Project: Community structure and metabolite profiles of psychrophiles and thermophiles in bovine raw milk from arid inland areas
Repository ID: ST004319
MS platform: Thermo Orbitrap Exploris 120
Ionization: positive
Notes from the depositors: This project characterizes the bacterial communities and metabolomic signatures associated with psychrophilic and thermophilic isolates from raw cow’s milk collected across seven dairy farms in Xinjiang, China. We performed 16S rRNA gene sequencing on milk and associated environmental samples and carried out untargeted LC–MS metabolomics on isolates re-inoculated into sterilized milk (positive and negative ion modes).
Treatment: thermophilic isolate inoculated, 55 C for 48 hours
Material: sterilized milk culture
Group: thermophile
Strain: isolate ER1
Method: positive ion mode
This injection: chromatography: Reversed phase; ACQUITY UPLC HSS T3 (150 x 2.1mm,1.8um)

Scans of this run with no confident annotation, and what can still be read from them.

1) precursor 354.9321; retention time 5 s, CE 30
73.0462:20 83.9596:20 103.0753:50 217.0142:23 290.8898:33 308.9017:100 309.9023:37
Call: Reads as inorganic or metal-containing ion. Confidence 0.80.

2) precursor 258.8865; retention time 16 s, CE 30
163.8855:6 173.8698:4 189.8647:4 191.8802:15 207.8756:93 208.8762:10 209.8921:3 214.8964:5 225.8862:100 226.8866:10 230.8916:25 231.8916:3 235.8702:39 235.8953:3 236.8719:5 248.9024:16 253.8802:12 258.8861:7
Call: Reads as iron adduct ion (Fe2C4H5NO5+). Confidence 0.76.

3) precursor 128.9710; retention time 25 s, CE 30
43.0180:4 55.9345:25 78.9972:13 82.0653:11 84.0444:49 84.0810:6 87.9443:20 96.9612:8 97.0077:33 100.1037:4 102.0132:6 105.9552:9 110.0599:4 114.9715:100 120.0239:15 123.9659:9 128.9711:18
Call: No annotation. The spectrum may be mixed.

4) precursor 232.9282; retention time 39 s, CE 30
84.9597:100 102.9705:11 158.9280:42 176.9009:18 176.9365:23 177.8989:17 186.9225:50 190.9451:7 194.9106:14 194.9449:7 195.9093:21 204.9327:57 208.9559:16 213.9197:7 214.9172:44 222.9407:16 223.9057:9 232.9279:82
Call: Reads as inorganic or metal-containing ion. Confidence 0.80.

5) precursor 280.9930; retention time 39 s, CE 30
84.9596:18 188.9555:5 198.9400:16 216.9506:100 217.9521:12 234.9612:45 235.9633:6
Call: Reads as inorganic or metal-containing ion. Confidence 0.80.

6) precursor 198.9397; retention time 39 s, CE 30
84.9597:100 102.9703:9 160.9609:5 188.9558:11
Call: Reads as inorganic or metal-containing ion. Confidence 0.80.

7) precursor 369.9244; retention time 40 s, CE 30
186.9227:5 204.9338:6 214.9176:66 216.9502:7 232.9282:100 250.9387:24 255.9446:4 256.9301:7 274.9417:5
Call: Reads as inorganic or metal-containing ion. Confidence 0.80.

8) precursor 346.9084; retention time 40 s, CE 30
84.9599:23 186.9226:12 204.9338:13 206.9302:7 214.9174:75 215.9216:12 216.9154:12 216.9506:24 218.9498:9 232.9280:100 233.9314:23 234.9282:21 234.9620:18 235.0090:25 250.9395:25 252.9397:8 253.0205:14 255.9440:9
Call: Reads as inorganic or metal-containing ion. Confidence 0.80.

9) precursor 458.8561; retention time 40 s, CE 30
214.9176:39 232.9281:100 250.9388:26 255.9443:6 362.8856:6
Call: Reads as inorganic or metal-containing ion. Confidence 0.80.

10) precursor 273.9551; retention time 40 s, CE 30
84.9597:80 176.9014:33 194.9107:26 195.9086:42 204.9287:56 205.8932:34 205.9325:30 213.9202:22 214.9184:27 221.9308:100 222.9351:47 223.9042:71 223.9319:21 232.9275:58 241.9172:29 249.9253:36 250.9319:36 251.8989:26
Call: Reads as inorganic or metal-containing ion. Confidence 0.80.

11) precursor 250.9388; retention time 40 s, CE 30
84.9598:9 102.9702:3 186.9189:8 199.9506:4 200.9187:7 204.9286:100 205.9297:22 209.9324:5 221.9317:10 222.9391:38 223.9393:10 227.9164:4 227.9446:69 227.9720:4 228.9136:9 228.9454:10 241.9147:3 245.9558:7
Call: Reads as inorganic or metal-containing ion. Confidence 0.80.

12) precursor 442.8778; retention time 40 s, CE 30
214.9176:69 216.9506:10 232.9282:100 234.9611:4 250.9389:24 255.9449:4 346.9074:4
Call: Reads as inorganic or metal-containing ion. Confidence 0.80.

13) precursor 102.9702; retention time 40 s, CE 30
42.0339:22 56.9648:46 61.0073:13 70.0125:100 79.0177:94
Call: Mass differences fit CH2O2 to 56.9648.

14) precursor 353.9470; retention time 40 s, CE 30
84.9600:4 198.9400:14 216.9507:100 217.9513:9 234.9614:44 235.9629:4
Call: Reads as inorganic or metal-containing ion. Confidence 0.80.

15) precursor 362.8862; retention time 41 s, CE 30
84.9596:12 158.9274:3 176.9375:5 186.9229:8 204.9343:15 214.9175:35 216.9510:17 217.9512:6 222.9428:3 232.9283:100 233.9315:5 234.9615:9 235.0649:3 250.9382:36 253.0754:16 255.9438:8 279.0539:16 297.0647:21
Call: Reads as inorganic or metal-containing ion. Confidence 0.80.

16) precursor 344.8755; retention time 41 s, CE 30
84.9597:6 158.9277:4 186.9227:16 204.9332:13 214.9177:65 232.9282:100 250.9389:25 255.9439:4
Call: Reads as inorganic or metal-containing ion. Confidence 0.80.

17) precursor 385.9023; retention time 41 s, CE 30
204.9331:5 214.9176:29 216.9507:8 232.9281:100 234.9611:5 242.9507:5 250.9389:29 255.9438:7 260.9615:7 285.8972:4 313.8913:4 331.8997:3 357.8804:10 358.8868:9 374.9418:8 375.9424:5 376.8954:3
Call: Reads as inorganic or metal-containing ion. Confidence 0.80.

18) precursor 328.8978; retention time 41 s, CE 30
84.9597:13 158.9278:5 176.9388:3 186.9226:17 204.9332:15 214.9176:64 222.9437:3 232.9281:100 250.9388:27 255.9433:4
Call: Reads as inorganic or metal-containing ion. Confidence 0.80.

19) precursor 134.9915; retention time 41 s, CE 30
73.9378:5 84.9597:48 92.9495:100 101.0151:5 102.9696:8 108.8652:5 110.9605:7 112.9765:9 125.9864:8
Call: Reads as inorganic or metal-containing ion. Confidence 0.80.

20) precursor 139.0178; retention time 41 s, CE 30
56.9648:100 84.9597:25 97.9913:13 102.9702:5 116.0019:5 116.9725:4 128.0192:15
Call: Reads as inorganic or metal-containing ion. This scan alone may not settle the call. Confidence 0.78. The spectrum may be mixed.

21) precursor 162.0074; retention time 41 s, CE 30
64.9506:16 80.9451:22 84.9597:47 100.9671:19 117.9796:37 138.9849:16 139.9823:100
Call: Reads as inorganic or metal-containing ion. Confidence 0.80.

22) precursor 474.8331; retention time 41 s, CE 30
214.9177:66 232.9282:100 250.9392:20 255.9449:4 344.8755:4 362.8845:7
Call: Reads as inorganic or metal-containing ion. Confidence 0.80.

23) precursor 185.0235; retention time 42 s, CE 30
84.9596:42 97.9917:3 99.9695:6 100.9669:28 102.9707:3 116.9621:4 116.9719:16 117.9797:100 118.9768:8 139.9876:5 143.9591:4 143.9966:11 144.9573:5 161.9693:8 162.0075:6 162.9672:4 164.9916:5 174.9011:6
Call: Reads as inorganic or metal-containing ion. Confidence 0.80. The spectrum may be mixed.

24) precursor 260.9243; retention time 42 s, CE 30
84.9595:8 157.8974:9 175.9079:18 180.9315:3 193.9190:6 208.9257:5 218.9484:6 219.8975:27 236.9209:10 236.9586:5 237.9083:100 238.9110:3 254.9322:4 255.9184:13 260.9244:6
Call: Reads as inorganic or metal-containing ion. Confidence 0.80.

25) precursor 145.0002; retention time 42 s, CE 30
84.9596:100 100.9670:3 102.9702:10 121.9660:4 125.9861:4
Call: Reads as inorganic or metal-containing ion. Confidence 0.80.
